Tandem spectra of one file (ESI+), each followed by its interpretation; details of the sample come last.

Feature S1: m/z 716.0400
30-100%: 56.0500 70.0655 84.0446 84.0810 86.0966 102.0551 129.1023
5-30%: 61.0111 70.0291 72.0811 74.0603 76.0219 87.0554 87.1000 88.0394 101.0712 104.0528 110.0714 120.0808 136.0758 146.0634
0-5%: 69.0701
Fragments with one fitting formula: 136.0758 C8H10NO+, 129.1023 C6H13N2O+, 120.0808 C8H10N+, 110.0714 C5H8N3+, 102.0551 C4H8NO2+, 101.0712 C4H9N2O+, 88.0394 C3H6NO2+, 87.0554 C3H7N2O+, 86.0966 C5H12N+, 84.0810 C5H10N+, 84.0446 C4H6NO+, 74.0603 C3H8NO+, 72.0811 C4H10N+, 70.0655 C4H8N+, 70.0291 C3H4NO+, 56.0500 C3H6N+. No formula scored well. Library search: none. Eluted at 4.0 min.

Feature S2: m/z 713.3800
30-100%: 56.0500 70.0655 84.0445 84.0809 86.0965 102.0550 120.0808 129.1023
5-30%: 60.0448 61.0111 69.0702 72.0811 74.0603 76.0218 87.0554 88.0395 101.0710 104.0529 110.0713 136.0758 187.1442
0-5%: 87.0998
Fragments with one fitting formula: 136.0758 C8H10NO+, 129.1023 C6H13N2O+, 120.0808 C8H10N+, 110.0713 C5H8N3+, 102.0550 C4H8NO2+, 101.0710 C4H9N2O+, 88.0395 C3H6NO2+, 87.0554 C3H7N2O+, 86.0965 C5H12N+, 84.0809 C5H10N+, 84.0445 C4H6NO+, 74.0603 C3H8NO+, 72.0811 C4H10N+, 70.0655 C4H8N+, 69.0702 C5H9+, 60.0448 C2H6NO+, 56.0500 C3H6N+. Formula candidates: C43H57N2O3S2+ (97% of fragment height). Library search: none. Eluted at 4.0 min.

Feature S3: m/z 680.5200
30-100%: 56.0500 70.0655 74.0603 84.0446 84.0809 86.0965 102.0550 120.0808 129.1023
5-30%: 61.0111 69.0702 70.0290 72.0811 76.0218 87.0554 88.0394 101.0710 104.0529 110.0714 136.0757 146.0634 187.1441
Fragments with one fitting formula: 136.0757 C8H10NO+, 129.1023 C6H13N2O+, 120.0808 C8H10N+, 110.0714 C5H8N3+, 102.0550 C4H8NO2+, 101.0710 C4H9N2O+, 88.0394 C3H6NO2+, 87.0554 C3H7N2O+, 86.0965 C5H12N+, 84.0809 C5H10N+, 84.0446 C4H6NO+, 74.0603 C3H8NO+, 72.0811 C4H10N+, 70.0655 C4H8N+, 70.0290 C3H4NO+, 69.0702 C5H9+, 56.0500 C3H6N+. No formula scored well. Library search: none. Eluted at 4.0 min.

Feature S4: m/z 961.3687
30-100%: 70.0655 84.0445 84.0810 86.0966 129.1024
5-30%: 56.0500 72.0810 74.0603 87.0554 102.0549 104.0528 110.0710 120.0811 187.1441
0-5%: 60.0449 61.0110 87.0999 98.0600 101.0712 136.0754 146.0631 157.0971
Fragments with one fitting formula: 129.1024 C6H13N2O+, 120.0811 C8H10N+, 110.0710 C5H8N3+, 102.0549 C4H8NO2+, 87.0554 C3H7N2O+, 86.0966 C5H12N+, 84.0810 C5H10N+, 84.0445 C4H6NO+, 74.0603 C3H8NO+, 72.0810 C4H10N+, 70.0655 C4H8N+, 56.0500 C3H6N+. No formula scored well. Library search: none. Eluted at 4.1 min.

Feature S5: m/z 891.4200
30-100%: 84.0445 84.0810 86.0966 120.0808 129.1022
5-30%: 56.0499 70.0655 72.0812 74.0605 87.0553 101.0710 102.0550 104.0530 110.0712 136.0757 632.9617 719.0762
Fragments with one fitting formula: 136.0757 C8H10NO+, 129.1022 C6H13N2O+, 120.0808 C8H10N+, 110.0712 C5H8N3+, 102.0550 C4H8NO2+, 101.0710 C4H9N2O+, 87.0553 C3H7N2O+, 86.0966 C5H12N+, 84.0810 C5H10N+, 84.0445 C4H6NO+, 74.0605 C3H8NO+, 72.0812 C4H10N+, 70.0655 C4H8N+, 56.0499 C3H6N+. No formula scored well. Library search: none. Eluted at 4.3 min.

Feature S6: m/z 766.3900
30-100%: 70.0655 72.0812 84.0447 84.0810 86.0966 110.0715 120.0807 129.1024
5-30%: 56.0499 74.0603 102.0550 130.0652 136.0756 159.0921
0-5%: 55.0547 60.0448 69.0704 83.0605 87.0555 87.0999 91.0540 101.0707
Fragments with one fitting formula: 159.0921 C10H11N2+, 136.0756 C8H10NO+, 130.0652 C9H8N+, 129.1024 C6H13N2O+, 120.0807 C8H10N+, 110.0715 C5H8N3+, 102.0550 C4H8NO2+, 86.0966 C5H12N+, 84.0810 C5H10N+, 84.0447 C4H6NO+, 74.0603 C3H8NO+, 72.0812 C4H10N+, 70.0655 C4H8N+, 56.0499 C3H6N+. No formula scored well. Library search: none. Eluted at 4.6 min.

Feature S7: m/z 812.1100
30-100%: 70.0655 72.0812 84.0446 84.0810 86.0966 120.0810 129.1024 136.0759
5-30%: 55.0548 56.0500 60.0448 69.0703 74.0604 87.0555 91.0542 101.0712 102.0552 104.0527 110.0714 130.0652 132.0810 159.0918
Fragments with one fitting formula: 159.0918 C10H11N2+, 136.0759 C8H10NO+, 132.0810 C9H10N+, 130.0652 C9H8N+, 129.1024 C6H13N2O+, 120.0810 C8H10N+, 110.0714 C5H8N3+, 102.0552 C4H8NO2+, 101.0712 C4H9N2O+, 91.0542 C7H7+, 87.0555 C3H7N2O+, 86.0966 C5H12N+, 84.0810 C5H10N+, 84.0446 C4H6NO+, 74.0604 C3H8NO+, 72.0812 C4H10N+, 70.0655 C4H8N+, 69.0703 C5H9+, 60.0448 C2H6NO+, 56.0500 C3H6N+, 55.0548 C4H7+. No formula scored well. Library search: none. Eluted at 4.8 min.

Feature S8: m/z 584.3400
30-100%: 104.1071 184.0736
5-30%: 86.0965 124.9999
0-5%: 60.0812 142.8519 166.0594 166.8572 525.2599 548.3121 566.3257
Fragments with one fitting formula: 104.1071 C5H14NO+, 86.0965 C5H12N+. No formula scored well. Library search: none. Eluted at 5.1 min.

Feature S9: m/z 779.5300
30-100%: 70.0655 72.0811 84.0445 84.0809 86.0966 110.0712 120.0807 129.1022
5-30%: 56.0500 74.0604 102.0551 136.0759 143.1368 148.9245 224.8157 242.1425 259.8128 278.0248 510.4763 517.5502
Fragments with one fitting formula: 136.0759 C8H10NO+, 129.1022 C6H13N2O+, 120.0807 C8H10N+, 110.0712 C5H8N3+, 102.0551 C4H8NO2+, 86.0966 C5H12N+, 84.0809 C5H10N+, 84.0445 C4H6NO+, 74.0604 C3H8NO+, 72.0811 C4H10N+, 70.0655 C4H8N+, 56.0500 C3H6N+. No formula scored well. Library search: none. Eluted at 5.5 min.

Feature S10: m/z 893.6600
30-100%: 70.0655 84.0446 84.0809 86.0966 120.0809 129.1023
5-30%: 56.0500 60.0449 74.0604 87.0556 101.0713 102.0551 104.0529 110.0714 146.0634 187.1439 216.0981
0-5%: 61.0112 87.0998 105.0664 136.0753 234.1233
Fragments with one fitting formula: 129.1023 C6H13N2O+, 120.0809 C8H10N+, 110.0714 C5H8N3+, 102.0551 C4H8NO2+, 101.0713 C4H9N2O+, 87.0556 C3H7N2O+, 86.0966 C5H12N+, 84.0809 C5H10N+, 84.0446 C4H6NO+, 74.0604 C3H8NO+, 70.0655 C4H8N+, 60.0449 C2H6NO+, 56.0500 C3H6N+. No formula scored well. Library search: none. Eluted at 5.7 min.

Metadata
Source: Mus musculus
Instrument: Q Exactive
Study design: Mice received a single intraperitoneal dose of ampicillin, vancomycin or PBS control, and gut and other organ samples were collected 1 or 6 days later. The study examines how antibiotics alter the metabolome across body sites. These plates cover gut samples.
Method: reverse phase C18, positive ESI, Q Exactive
Material: liver
Extract: methanol-water (1:1)
Study: ABX 3D Mouse Plates 1-16
Keywords: 3DMouse
